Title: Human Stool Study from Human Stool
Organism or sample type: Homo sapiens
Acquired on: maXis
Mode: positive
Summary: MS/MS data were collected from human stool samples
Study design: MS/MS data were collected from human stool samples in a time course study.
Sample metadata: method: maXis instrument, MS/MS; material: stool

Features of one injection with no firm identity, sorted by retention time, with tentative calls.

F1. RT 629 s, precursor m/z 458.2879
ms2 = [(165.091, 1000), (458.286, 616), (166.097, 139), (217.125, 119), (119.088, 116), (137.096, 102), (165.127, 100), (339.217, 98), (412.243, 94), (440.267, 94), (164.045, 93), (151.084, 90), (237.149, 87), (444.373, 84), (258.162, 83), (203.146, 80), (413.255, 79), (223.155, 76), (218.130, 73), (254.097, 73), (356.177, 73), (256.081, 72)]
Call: C25H41NNaO5+; most likely C25H41NO5 as [M+Na]+. No structure assigned. This ion alone may not settle the call.
Annotated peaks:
- 137.096: C9H13O+
- 165.091: C10H13O2+
- 203.146: C14H19O+
- 217.125: C14H17O2+
- 223.155: C10H23O5+
- 412.243: C23H35NNaO4+ (C2H6O lost)
- 458.286: precursor

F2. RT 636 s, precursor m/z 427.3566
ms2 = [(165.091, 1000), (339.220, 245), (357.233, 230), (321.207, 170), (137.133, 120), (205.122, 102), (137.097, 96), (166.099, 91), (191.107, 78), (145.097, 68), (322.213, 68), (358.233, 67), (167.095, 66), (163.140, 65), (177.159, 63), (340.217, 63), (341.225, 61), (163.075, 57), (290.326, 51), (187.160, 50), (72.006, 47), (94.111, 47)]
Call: Best ion formula, uncertain: C29H47O2+.
Annotated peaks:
- 137.097: C9H13O+
- 137.133: C10H17+
- 163.075: C10H11O2+
- 165.091: C10H13O2+
- 191.107: C12H15O2+
- 205.122: C13H17O2+

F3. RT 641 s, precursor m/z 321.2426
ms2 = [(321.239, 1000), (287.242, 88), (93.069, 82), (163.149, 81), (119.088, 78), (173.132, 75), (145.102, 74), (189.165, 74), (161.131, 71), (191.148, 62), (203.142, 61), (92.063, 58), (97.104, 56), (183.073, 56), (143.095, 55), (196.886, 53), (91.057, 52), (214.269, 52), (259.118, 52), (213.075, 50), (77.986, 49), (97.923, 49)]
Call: Best ion formula, uncertain: C18H34NaO3+. This ion alone may not settle the call.

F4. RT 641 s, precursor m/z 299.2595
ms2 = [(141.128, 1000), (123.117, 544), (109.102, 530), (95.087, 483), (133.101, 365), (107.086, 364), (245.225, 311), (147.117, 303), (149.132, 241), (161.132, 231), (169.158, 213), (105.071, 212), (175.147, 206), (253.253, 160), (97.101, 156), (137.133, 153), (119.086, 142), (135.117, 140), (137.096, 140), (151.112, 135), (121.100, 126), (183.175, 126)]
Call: Tentatively 10-Oxooctadecanoic acid, CCCCCCCCC(=O)CCCCCCCCC(=O)O (C18H34O3, [M+H]+). Class: Fatty Acyls.
Structure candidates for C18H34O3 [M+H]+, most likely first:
- 0.63 10-Oxooctadecanoic acid, CCCCCCCCC(=O)CCCCCCCCC(=O)O
- 0.04 FA 18:1+1O, CCCCCCCCC1OC1CCCCCCCC(=O)O
- 0.33 something else
Annotated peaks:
- 95.087: C7H11+
- 97.101: C7H13+
- 105.071: C8H9+ (C10H26O3 lost)
- 107.086: C8H11+ (C10H24O3 lost)
- 109.102: C8H13+ (C10H22O3 lost)
- 119.086: C9H11+ (C9H24O3 lost)
- 121.100: C9H13+ (C9H22O3 lost)
- 123.117: C9H15+ (C9H20O3 lost)
- 133.101: C10H13+ (C8H22O3 lost)
- 135.117: C10H15+ (C8H20O3 lost)
- 137.096: C9H13O+ (C9H22O2 lost)
- 137.133: C10H17+ (C8H18O3 lost)
- 141.128: C9H17O+ (C9H18O2 lost)
- 147.117: C11H15+ (C7H20O3 lost)
- 149.132: C11H17+ (C7H18O3 lost)
- 151.112: C10H15O+ (C8H20O2 lost)
- 161.132: C12H17+ (C6H18O3 lost)
- 169.158: C11H21O+ (C7H14O2 lost)
- 183.175: C12H23O+ (C6H12O2 lost)
- 245.225: C18H29+ (3 H2O lost)
- 253.253: C17H33O+ (CH2O2 lost)

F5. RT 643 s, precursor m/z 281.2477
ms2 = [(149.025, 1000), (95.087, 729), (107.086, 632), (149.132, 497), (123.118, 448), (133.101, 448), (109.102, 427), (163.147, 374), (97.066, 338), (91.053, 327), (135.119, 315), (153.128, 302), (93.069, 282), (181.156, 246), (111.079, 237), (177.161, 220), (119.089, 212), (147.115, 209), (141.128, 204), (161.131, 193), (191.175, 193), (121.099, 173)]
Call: Composition C18H33O2+; not identified further.
Annotated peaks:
- 91.053: C7H7+ (C11H26O2 lost)
- 93.069: C7H9+ (C11H24O2 lost)
- 95.087: C7H11+ (C11H22O2 lost)
- 97.066: C6H9O+ (C12H24O lost)
- 107.086: C8H11+ (C10H22O2 lost)
- 109.102: C8H13+ (C10H20O2 lost)
- 111.079: C7H11O+ (C11H22O lost)
- 123.118: C9H15+ (C9H18O2 lost)
- 133.101: C10H13+ (C8H20O2 lost)
- 141.128: C9H17O+ (C9H16O lost)
- 147.115: C11H15+ (C7H18O2 lost)
- 149.132: C11H17+ (C7H16O2 lost)
- 153.128: C10H17O+ (C8H16O lost)
- 163.147: C12H19+ (C6H14O2 lost)

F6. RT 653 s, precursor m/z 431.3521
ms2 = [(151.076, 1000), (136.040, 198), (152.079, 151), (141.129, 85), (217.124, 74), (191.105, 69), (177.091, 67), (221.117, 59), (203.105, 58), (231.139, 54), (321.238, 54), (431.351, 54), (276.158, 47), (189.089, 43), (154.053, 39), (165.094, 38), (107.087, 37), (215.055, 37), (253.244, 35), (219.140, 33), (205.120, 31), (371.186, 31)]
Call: Best ion formula, uncertain: C28H47O3+.
Structure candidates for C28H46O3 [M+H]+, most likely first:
- 0.08 Cc1c(O)cc2c(c1C)OC(C)(C(=O)CCC(C)CCCC(C)CCCC(C)C)CC2 (in silico)
- 0.05 Cc1c(O)cc2c(c1C)OC(C)(CCCC(C)CCCC(C)CCCC(C)C)CC2=O
- 0.04 Cc1cc(O)c(C=O)c2c1OC(C)(CCCC(C)CCCC(C)CCCC(C)C)CC2
- 0.03 Cc1c(O)cc2c(c1C)OC(C)(CCCC(C)CCCC(C)CCCC(C)C=O)CC2 (in silico)
- 0.80 something else
Annotated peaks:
- 141.129: C9H17O+
- 151.076: C9H11O2+
- 177.091: C11H13O2+
- 189.089: C12H13O2+
- 191.105: C12H15O2+
- 203.105: C13H15O2+
- 217.124: C14H17O2+
- 221.117: C13H17O3+
- 231.139: C15H19O2+
- 431.351: precursor

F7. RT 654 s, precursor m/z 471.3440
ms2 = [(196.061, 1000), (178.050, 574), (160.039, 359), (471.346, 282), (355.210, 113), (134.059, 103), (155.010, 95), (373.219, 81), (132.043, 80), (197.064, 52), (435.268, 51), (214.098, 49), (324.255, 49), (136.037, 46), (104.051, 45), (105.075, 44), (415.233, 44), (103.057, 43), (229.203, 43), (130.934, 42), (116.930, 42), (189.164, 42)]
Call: Best ion formula, uncertain: C30H47O4+. A better scan would help confirm this. Much of the strong signal is not assigned to this ion.

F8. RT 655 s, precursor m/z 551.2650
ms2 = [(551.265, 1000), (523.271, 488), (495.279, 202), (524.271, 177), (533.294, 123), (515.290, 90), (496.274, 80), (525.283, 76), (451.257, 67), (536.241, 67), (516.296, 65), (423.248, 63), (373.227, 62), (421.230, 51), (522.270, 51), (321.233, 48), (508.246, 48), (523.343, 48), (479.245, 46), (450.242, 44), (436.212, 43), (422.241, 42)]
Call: Mass differences fit CO to 523.271, HCl to 515.290. No confident formula. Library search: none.

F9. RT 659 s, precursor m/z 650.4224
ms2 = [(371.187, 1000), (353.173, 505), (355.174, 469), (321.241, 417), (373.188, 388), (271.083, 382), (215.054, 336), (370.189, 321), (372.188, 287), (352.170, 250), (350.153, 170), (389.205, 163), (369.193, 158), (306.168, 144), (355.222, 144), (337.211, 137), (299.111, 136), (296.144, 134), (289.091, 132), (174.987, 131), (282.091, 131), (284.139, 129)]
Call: Ranked ion formulas (unconfirmed): C36H61NO7P+, score 0.32. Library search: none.

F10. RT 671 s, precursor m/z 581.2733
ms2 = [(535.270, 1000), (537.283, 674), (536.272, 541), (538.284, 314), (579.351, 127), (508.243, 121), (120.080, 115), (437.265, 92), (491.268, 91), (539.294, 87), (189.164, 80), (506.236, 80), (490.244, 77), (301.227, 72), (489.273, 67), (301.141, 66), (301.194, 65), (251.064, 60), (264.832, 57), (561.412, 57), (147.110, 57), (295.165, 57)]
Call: C34H37N4O5+; most likely C34H36N4O5 as [M+H]+. No structure assigned. Class: Tetrapyrroles and derivatives. A better scan would help confirm this.
Structure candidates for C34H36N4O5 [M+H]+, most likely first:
- 0.36 C=Cc1c2[nH]c(c1C)C=C1NC(=C3c4[nH]c(c(C)c4C(=O)C3C(=O)O)C=c3[nH]c(c(C)c3CC)=C2)C(CCC(=O)O)C1C
- 0.07 C=Cc1c(C)c2cc3nc(c(CC(=O)O)c4[nH]c(cc5nc(cc1[nH]2)C(C)=C5CC)c(C)c4C(=O)O)C(CCC=O)C3C
- 0.06 CCC1=C(C)c2cc3nc(cc4[nH]c(c5c6[nH]c(cc1n2)c(C)c6C(=O)OC5=O)C(CCC(=O)O)C4C)C(C)=C3C(C)C
- 0.51 something else
Annotated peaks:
- 120.080: C8H10N+
- 189.164: C14H21+
- 251.064: C11H11N2O5+
- 295.165: C15H23N2O4+
- 301.141: C18H21O4+
- 506.236: C33H32NO4+ (CH5N3O lost)
- 508.243: C33H34NO4+ (CH3N3O lost)
- 535.270: C33H35N4O3+ (CH2O2 lost)
- 537.283: C33H37N4O3+ (CO2 lost)

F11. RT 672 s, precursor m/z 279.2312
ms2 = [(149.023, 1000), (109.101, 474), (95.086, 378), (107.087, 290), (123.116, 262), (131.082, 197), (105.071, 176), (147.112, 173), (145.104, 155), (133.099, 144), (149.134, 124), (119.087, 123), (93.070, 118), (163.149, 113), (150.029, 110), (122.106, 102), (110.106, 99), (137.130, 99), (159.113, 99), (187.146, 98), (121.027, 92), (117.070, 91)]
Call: Composition C18H31O2+; not identified further.
Annotated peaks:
- 93.070: C7H9+ (C11H22O2 lost)
- 95.086: C7H11+ (C11H20O2 lost)
- 105.071: C8H9+ (C10H22O2 lost)
- 107.087: C8H11+ (C10H20O2 lost)
- 109.101: C8H13+ (C10H18O2 lost)
- 117.070: C9H9+ (C9H22O2 lost)
- 119.087: C9H11+ (C9H20O2 lost)
- 123.116: C9H15+ (C9H16O2 lost)
- 149.134: C11H17+ (C7H14O2 lost)
- 163.149: C12H19+ (C6H12O2 lost)

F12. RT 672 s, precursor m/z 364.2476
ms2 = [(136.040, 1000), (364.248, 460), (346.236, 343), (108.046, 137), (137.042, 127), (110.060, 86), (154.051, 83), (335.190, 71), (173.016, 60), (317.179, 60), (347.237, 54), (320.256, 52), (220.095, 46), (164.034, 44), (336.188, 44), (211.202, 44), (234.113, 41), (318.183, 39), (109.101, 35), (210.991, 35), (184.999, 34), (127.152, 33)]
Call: Likely 2-hydroxy-5-(tetradecanoylamino)benzoic acid, CCCCCCCCCCCCCC(=O)Nc1ccc(O)c(C(=O)O)c1 or a close isomer (C21H33NO4, [M+H]+). Class: Benzene and substituted derivatives.
Structure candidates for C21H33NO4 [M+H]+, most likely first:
- 0.73 2-hydroxy-5-(tetradecanoylamino)benzoic acid, CCCCCCCCCCCCCC(=O)Nc1ccc(O)c(C(=O)O)c1
- 0.27 something else
Annotated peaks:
- 108.046: C6H6NO+
- 110.060: C6H8NO+
- 136.040: C7H6NO2+
- 154.051: C7H8NO3+
- 164.034: C8H6NO3+
- 220.095: C12H14NO3+ (C9H20O lost)
- 234.113: C13H16NO3+ (C8H18O lost)
- 320.256: C20H34NO2+ (CO2 lost)
- 346.236: C21H32NO3+ (H2O lost)
- 364.248: precursor

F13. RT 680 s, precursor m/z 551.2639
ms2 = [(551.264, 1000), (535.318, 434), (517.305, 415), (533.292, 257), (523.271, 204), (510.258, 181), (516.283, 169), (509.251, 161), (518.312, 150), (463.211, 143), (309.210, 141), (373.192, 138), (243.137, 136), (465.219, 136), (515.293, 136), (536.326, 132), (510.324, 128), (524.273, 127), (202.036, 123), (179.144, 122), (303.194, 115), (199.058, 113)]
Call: Mass differences fit CO to 523.271, C2H2O to 509.251. No confident formula. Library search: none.

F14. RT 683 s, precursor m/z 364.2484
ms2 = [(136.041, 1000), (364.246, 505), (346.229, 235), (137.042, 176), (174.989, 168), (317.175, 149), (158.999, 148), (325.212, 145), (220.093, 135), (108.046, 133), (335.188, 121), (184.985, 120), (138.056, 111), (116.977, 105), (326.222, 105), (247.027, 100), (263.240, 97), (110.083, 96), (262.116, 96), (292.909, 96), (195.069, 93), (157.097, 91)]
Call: Best ion formula, uncertain: C21H34NO4+.

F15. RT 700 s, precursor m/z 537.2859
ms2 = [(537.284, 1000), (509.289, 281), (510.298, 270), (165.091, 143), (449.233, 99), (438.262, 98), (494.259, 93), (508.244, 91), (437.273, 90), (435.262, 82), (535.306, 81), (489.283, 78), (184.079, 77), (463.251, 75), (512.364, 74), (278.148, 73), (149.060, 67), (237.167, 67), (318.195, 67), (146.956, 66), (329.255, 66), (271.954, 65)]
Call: Mass differences fit CO to 509.289, CH4S to 489.283. No confident formula. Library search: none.
